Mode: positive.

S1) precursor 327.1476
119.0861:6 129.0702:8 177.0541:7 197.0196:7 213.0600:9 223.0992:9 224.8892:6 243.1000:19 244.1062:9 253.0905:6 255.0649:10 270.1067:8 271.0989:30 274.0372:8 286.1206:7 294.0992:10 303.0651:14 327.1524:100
Fragments with one fitting formula: 129.0702 C10H9+, 119.0861 C9H11+. It comes off at 237 s.

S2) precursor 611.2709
85.0228:4 119.0496:7[C8H7O+] 147.0450:11[C9H7O2+] 157.0479:4 175.0397:18[C10H7O3+] 176.0425:9 207.0664:100[C11H11O4+] 208.0693:24 225.0765:6[C11H13O5+] 261.1195:3 286.2458:3 319.1808:4 349.1416:18 350.1489:6 351.1108:4 369.1197:29[C17H21O9+] 370.1196:4 597.7180:3
Best ion formula, uncertain: C30H43O13+. It comes off at 236 s.
Candidates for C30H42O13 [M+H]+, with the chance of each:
COc1cc(C=CC(=O)OCC2OC(OC3CC(C)(C)C4(C=CC(C)O)OC4(C)C3O)C(O)C(O)C2O)cc(OC)c1O (in silico), p=0.07
COc1cc(C=CC(=O)OCC2OC(OC3CC(C)C(O)(C=CC(=O)CO)C(C)(C)C3)C(O)C(O)C2O)cc(OC)c1O (in silico), p=0.03
none of these, p=0.90

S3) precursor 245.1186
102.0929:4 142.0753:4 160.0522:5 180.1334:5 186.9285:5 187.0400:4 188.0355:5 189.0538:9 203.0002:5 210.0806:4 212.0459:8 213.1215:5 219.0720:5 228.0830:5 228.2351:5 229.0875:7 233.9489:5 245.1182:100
Ion formula C15H17O3+; adduct and structure open. This scan alone may not settle the call. It comes off at 251 s.

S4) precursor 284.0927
185.0489:5 200.0735:3 228.0667:100[C13H10NO3+ loss of C3H4O] 229.0712:13 256.0322:2 256.0610:50[C14H10NO4+ loss of C2H4] 256.1038:3 257.0646:9 284.0930:99[C16H14NO4+ precursor]
Best ion formula, uncertain: C16H14NO4+. This scan alone may not settle the call. It comes off at 174 s.

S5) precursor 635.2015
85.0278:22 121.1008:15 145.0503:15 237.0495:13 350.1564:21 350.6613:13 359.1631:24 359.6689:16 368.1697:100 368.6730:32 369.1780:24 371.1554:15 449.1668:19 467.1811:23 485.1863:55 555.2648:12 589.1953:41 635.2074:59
Losses from the precursor: CH2O2 to 589.1953. Formula candidates: C36H31N2O9+, score 0.11. It comes off at 208 s.

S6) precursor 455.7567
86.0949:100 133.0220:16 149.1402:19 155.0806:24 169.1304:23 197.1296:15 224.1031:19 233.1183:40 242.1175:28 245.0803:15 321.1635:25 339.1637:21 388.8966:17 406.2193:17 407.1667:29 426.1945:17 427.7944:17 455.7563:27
Fragments with one fitting formula: 149.1402 C5H17N4O+. It comes off at 249 s.

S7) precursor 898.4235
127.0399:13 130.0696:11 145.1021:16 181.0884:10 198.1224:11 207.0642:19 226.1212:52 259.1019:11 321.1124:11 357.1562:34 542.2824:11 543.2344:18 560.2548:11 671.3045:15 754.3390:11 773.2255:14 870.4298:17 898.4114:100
Losses from the precursor: CO to 870.4298. Fragments with one fitting formula: 145.1021 C11H13+. It comes off at 193 s.

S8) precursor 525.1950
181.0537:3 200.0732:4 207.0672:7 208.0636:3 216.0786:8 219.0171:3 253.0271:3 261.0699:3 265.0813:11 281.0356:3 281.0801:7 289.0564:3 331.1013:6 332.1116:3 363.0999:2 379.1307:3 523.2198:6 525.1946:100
Best ion formula, uncertain: C23H34NaO12+. This ion alone may not settle the call. It comes off at 169 s.

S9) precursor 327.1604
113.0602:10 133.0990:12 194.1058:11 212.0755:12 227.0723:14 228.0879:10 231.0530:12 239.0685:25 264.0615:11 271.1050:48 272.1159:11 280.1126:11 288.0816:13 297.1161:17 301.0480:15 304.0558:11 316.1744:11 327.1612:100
Ion formula C20H23O4+; adduct and structure open. This scan alone may not settle the call. Much of the strong signal is not assigned to this ion. It comes off at 253 s.

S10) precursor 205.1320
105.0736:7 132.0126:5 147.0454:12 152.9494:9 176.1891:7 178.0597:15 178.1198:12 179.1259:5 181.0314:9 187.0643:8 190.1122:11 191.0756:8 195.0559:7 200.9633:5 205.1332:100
Best ion formula, uncertain: C10H18N2NaO+. This scan alone may not settle the call. It comes off at 173 s.

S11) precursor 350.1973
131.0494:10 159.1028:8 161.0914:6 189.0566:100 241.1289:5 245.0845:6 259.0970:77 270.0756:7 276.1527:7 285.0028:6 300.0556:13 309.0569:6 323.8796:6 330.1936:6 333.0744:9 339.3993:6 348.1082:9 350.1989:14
Fragments with one fitting formula: 161.0914 C6H13N2O3+. It comes off at 257 s.

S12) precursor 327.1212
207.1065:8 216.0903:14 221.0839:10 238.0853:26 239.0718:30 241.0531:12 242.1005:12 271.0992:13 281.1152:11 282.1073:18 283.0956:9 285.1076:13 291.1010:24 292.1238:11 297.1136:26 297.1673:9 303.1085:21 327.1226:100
Losses from the precursor: 2 H2O to 291.1010, CH2O2 to 281.1152. It comes off at 258 s.

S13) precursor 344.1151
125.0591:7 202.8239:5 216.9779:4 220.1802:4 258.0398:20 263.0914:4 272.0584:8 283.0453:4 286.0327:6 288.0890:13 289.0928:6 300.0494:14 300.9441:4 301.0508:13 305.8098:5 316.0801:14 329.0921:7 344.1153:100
Formula candidates: C18H18NO6+, score 0.12. It comes off at 227 s.

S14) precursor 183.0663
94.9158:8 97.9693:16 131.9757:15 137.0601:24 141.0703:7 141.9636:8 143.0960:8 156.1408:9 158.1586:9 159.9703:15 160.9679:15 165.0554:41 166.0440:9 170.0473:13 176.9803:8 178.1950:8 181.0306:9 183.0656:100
Ion formula C9H11O4+; adduct and structure open. This scan alone may not settle the call. It comes off at 202 s.

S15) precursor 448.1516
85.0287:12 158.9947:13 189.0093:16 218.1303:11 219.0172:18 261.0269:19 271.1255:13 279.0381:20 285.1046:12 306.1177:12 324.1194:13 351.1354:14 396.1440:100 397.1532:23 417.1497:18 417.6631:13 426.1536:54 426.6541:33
Fragments with one fitting formula: 85.0287 C4H5O2+. It comes off at 249 s.

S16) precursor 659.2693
135.0798:18 243.1071:17[C8H19O8+] 287.0935:18[C16H15O5+] 337.1121:29 344.0525:19 347.0370:39 362.0551:58 365.0452:52 401.1687:18[C15H29O12+] 419.1837:23[C24H28NaO5+] 427.2083:17[C23H32NaO6+] 437.1911:20[C24H30NaO6+] 555.2666:20 599.2462:25[C30H40NaO11+ loss of C2H4O2] 600.2643:17 613.1174:100 614.1131:33 631.1192:39
Best ion formula, uncertain: C32H44NaO13+. This ion alone may not settle the call. It comes off at 252 s.

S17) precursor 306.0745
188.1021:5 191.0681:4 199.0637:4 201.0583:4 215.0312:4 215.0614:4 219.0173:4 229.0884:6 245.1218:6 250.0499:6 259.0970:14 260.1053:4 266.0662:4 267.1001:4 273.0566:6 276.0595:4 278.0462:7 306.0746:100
Best ion formula, uncertain: C16H13NNaO4+. This ion alone may not settle the call. It comes off at 176 s.

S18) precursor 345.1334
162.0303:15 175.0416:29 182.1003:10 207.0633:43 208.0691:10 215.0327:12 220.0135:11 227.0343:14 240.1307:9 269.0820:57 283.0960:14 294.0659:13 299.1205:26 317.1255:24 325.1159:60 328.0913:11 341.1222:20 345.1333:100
Best ion formula, uncertain: C19H21O6+. This scan alone may not settle the call. It comes off at 235 s.

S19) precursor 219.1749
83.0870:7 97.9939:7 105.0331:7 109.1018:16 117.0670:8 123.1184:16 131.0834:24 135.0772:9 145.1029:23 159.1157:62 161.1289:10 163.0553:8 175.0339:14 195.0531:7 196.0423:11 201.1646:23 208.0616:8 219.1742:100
Ion formula C15H23O+; adduct and structure open. It comes off at 238 s.

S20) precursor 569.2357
405.2091:7 421.2366:5 465.2261:100 466.2286:27 507.2390:16[C28H36NaO7+ loss of CH2O3] 508.2413:5 548.2120:9 548.7186:13 549.2162:8 549.2596:5 557.2171:23 557.7297:15 558.2331:6 558.7313:6 566.2288:9 566.7338:14 567.3497:12 569.2395:61[C29H38NaO10+ precursor]
Best ion formula, uncertain: C29H38NaO10+. It comes off at 221 s.

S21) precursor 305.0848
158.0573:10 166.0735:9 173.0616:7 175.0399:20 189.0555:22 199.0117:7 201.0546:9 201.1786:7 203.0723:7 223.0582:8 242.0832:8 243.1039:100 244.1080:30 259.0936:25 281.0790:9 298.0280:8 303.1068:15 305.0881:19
Formula candidates: C16H17O4S+, score 0.34. It comes off at 210 s.

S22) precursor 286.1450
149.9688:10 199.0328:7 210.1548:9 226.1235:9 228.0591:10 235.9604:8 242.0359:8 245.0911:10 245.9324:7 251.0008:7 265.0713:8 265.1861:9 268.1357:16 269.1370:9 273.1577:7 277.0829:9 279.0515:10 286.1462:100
Best ion formula, uncertain: C17H20NO3+. This scan alone may not settle the call. It comes off at 196 s.

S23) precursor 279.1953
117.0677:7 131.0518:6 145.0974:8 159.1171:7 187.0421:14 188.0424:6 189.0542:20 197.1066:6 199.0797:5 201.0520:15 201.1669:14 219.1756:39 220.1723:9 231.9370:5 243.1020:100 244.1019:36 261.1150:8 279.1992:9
Best ion formula, uncertain: C17H27O3+. This scan alone may not settle the call. Much of the strong signal is not assigned to this ion. It comes off at 234 s.

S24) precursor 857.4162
119.0840:7 133.1018:9[C10H13+] 137.0983:7 163.1145:7 201.1304:7 263.1728:7 303.2019:10 307.1194:7[C16H19O6+] 315.2042:10 479.2829:12 497.2867:37[C30H41O6+] 498.2945:19 515.2411:11 515.3004:100[C30H43O7+] 516.3037:22 533.3067:35 534.2969:8 854.3924:9
Best ion formula, uncertain: C42H65O18+. It comes off at 207 s.

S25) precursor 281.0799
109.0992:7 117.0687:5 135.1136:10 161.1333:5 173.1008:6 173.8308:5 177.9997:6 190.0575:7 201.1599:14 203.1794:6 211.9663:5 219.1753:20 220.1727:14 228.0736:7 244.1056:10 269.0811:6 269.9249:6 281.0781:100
Best ion formula, uncertain: C15H14NaO4+. This ion alone may not settle the call. It comes off at 232 s.

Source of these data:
Organism: Citrus sinensis
Acquired on: maXis 4G
Preparation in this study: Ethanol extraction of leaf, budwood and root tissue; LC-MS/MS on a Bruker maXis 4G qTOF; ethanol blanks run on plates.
Sample: material: Roots; strain: Parson Brown scion; health: Sick; extract: ethanol; setting: orchard grove; genotype: rootstock Sour Orange; disease rating: 3.5
Dataset: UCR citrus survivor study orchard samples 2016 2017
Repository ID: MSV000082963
